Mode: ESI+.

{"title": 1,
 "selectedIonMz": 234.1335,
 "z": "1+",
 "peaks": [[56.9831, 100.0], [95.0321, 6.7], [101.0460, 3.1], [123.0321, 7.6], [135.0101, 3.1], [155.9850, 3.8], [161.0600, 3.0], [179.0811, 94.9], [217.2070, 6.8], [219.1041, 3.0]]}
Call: Best ion formula, uncertain: C10H20NO5+. This ion alone may not settle the call. Some main peaks are unassigned, so the spectrum may be mixed. Elutes at 71 s.

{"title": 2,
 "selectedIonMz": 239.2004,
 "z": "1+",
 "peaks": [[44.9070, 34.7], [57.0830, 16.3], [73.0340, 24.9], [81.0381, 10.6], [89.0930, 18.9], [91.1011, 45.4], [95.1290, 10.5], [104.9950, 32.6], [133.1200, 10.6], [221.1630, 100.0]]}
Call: Not annotated. Elutes at 71 s.

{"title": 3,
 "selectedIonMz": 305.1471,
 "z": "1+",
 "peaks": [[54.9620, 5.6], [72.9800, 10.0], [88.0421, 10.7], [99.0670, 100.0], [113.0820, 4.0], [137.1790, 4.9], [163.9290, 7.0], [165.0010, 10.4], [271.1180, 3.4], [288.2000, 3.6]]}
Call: Best ion formula, uncertain: C14H22N2NaO4+. This ion alone may not settle the call. Elutes at 71 s.

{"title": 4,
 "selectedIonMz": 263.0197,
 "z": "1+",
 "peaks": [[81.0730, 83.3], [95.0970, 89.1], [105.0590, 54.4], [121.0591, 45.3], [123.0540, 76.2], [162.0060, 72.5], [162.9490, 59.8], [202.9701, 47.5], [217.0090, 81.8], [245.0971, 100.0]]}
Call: Not annotated. Elutes at 71 s.

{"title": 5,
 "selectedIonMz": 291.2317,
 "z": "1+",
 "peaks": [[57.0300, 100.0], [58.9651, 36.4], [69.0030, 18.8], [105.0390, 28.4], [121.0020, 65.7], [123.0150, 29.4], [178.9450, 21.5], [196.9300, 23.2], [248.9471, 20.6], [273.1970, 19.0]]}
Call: Best ion formula, uncertain: C19H31O2+. Some main peaks are unassigned, so the spectrum may be mixed. Elutes at 71 s.

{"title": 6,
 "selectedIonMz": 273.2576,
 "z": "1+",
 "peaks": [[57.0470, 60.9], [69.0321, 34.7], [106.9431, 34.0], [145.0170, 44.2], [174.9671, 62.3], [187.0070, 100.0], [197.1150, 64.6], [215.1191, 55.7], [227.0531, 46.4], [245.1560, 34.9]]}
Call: Not annotated. Elutes at 71 s.

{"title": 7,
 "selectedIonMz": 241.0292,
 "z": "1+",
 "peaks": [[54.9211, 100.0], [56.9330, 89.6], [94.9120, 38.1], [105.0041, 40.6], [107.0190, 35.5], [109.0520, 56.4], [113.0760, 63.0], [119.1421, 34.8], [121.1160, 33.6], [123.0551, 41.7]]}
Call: Unknown. Elutes at 71 s.

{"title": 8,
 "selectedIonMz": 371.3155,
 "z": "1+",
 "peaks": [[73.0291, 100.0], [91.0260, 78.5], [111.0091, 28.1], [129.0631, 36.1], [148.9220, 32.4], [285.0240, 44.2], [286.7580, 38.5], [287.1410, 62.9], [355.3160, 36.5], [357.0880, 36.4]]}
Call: Best ion formula, uncertain: C22H43O4+. Some main peaks are unassigned, so the spectrum may be mixed. Elutes at 71 s.

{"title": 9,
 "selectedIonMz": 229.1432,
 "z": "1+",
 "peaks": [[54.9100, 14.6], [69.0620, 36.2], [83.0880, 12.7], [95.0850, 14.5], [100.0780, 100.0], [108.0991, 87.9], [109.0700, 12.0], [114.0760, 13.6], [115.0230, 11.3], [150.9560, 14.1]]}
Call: Best ion formula, uncertain: C12H21O4+. This ion alone may not settle the call. Some main peaks are unassigned, so the spectrum may be mixed. Elutes at 72 s.

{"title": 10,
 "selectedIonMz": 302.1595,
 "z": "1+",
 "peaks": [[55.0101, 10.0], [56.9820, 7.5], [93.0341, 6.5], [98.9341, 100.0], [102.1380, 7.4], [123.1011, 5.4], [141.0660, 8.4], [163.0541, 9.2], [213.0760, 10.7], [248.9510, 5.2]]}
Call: Ion formula C14H24NO6+; adduct and structure open. A better scan would help confirm this. Some main peaks are unassigned, so the spectrum may be mixed. Elutes at 72 s.

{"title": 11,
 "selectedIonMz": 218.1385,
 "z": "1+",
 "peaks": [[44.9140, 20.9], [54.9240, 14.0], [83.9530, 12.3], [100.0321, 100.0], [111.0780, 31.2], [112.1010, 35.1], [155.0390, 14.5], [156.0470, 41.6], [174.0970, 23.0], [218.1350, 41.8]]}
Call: Best ion formula, uncertain: C10H20NO4+. Some main peaks are unassigned, so the spectrum may be mixed. Elutes at 72 s.

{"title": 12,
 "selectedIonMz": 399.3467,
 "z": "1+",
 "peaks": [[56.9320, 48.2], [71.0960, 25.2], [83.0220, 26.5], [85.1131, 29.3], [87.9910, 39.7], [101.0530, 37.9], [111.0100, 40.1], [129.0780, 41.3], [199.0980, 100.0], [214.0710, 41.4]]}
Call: Best ion formula, uncertain: C24H47O4+. A better scan would help confirm this. Some main peaks are unassigned, so the spectrum may be mixed. Elutes at 72 s.

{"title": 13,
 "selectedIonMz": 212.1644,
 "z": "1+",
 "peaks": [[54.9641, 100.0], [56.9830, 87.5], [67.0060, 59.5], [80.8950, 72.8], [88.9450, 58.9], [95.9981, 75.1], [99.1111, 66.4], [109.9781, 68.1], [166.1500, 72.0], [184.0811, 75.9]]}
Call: Best ion formula, uncertain: C12H22NO2+. Some main peaks are unassigned, so the spectrum may be mixed. Elutes at 72 s.

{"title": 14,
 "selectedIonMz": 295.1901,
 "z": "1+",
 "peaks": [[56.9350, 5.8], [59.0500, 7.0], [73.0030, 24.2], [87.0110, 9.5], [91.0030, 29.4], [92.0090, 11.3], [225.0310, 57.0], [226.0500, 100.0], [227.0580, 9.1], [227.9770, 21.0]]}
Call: Reads as siloxane background ion. A better scan would help confirm this. Elutes at 72 s.

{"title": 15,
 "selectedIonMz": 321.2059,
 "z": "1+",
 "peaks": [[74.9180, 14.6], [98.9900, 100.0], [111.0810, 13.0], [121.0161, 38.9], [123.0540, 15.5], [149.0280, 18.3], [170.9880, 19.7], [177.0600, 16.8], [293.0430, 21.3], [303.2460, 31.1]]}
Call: Best ion formula, uncertain: C19H29O4+. A better scan would help confirm this. Some main peaks are unassigned, so the spectrum may be mixed. Elutes at 73 s.

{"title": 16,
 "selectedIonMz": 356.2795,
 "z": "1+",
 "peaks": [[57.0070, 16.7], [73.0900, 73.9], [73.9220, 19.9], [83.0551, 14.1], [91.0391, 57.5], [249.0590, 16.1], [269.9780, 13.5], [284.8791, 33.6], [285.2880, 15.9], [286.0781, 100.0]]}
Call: Not annotated. Elutes at 73 s.

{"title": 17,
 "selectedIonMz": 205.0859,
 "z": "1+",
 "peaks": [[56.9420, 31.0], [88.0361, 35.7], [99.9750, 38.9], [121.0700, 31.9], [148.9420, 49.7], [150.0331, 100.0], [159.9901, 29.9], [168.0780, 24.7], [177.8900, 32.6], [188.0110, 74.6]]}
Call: Best ion formula, uncertain: C12H13O3+. Some main peaks are unassigned, so the spectrum may be mixed. Elutes at 73 s.

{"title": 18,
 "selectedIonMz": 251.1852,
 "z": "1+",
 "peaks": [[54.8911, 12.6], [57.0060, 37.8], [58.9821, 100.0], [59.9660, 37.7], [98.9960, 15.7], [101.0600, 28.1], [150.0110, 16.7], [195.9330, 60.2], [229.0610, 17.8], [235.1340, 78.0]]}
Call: No confident match or formula. Elutes at 73 s.

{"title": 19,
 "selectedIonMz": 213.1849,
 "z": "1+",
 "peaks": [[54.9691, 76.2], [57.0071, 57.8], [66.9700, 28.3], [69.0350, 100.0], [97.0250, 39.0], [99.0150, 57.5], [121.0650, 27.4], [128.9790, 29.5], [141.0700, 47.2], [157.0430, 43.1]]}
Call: Best ion formula, uncertain: C13H25O2+. A better scan would help confirm this. Some main peaks are unassigned, so the spectrum may be mixed. Elutes at 73 s.

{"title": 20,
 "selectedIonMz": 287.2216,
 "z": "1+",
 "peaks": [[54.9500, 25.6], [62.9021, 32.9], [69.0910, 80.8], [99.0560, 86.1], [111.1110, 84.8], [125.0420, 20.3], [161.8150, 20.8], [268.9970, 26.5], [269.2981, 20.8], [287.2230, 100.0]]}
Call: Unknown. Elutes at 73 s.

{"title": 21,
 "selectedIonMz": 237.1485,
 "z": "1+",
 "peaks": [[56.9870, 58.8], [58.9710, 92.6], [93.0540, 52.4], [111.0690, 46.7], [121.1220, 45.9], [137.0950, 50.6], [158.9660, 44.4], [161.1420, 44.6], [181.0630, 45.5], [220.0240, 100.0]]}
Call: Best ion formula, uncertain: C14H21O3+. Some main peaks are unassigned, so the spectrum may be mixed. Elutes at 73 s.

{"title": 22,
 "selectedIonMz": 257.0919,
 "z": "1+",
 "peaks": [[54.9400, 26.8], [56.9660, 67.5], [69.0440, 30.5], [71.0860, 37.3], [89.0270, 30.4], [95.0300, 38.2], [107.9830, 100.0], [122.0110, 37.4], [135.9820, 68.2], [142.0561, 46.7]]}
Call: Best ion formula, uncertain: C14H13N2O3+. Some main peaks are unassigned, so the spectrum may be mixed. Elutes at 73 s.

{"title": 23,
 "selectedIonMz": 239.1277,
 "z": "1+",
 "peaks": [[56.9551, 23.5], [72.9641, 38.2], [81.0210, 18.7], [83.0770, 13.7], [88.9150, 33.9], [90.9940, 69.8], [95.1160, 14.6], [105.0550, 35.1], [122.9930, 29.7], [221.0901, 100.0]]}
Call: Not annotated. Elutes at 73 s.

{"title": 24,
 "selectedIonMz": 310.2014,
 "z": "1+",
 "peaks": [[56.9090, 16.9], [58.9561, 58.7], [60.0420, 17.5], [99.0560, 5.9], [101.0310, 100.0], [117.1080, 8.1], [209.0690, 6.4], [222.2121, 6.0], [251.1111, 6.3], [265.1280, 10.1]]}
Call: Best ion formula, uncertain: C17H28NO4+. Some main peaks are unassigned, so the spectrum may be mixed. Elutes at 73 s.

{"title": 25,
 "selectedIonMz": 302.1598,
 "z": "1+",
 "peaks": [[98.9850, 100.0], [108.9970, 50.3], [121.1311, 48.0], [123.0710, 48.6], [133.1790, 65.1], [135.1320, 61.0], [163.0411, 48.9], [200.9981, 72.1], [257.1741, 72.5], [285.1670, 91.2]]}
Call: Ion formula C14H24NO6+; adduct and structure open. A better scan would help confirm this. Some main peaks are unassigned, so the spectrum may be mixed. Elutes at 74 s.

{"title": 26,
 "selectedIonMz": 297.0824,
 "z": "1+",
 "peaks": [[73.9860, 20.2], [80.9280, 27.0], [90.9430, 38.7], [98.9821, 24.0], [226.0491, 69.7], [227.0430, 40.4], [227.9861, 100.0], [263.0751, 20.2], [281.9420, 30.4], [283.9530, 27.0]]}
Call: No confident match or formula. Elutes at 74 s.

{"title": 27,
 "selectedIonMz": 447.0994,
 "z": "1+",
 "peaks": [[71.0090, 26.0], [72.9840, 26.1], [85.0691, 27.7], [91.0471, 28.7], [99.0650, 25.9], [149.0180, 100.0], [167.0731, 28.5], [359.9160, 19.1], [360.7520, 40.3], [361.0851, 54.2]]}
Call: No confident match or formula. Elutes at 74 s.

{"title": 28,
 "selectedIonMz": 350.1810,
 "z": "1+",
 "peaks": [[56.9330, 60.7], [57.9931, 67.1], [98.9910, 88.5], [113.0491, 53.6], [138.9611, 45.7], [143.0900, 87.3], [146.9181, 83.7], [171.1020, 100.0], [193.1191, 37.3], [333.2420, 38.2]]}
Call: Not annotated. Elutes at 74 s.

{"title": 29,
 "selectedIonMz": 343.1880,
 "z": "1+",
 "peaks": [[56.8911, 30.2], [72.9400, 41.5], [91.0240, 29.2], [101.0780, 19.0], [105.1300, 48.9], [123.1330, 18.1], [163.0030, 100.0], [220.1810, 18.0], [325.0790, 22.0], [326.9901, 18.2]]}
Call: Best ion formula, uncertain: C19H28NaO4+. Some main peaks are unassigned, so the spectrum may be mixed. Elutes at 74 s.

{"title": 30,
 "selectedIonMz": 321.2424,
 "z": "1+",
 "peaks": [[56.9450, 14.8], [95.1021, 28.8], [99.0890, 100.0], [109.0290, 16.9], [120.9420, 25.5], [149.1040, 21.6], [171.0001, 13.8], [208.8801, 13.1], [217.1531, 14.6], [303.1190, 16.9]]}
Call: Best ion formula, uncertain: C20H33O3+. Some main peaks are unassigned, so the spectrum may be mixed. Elutes at 74 s.

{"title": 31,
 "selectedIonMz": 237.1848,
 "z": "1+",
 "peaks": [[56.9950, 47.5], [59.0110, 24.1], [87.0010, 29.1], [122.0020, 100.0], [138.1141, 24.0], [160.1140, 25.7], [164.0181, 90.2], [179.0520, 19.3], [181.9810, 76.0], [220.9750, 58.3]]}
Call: Best ion formula, uncertain: C15H25O2+. Some main peaks are unassigned, so the spectrum may be mixed. Elutes at 74 s.

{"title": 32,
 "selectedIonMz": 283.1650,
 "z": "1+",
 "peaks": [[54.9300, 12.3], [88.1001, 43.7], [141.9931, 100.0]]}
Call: Best ion formula, uncertain: C14H23N2O4+. A better scan would help confirm this. Some main peaks are unassigned, so the spectrum may be mixed. Elutes at 74 s.

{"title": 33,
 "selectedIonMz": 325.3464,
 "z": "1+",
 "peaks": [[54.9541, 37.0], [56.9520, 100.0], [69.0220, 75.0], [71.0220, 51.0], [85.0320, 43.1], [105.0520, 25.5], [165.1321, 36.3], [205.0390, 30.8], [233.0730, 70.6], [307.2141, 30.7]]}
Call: Unknown. Elutes at 74 s.

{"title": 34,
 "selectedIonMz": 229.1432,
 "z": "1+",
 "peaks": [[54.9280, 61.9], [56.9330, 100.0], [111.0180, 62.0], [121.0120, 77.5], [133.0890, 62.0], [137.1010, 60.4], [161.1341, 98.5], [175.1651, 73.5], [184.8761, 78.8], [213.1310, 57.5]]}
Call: Best ion formula, uncertain: C12H21O4+. This ion alone may not settle the call. Some main peaks are unassigned, so the spectrum may be mixed. Elutes at 75 s.

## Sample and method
Organism or sample type: Homo sapiens
Instrument: Orbitrap Eclipse
Run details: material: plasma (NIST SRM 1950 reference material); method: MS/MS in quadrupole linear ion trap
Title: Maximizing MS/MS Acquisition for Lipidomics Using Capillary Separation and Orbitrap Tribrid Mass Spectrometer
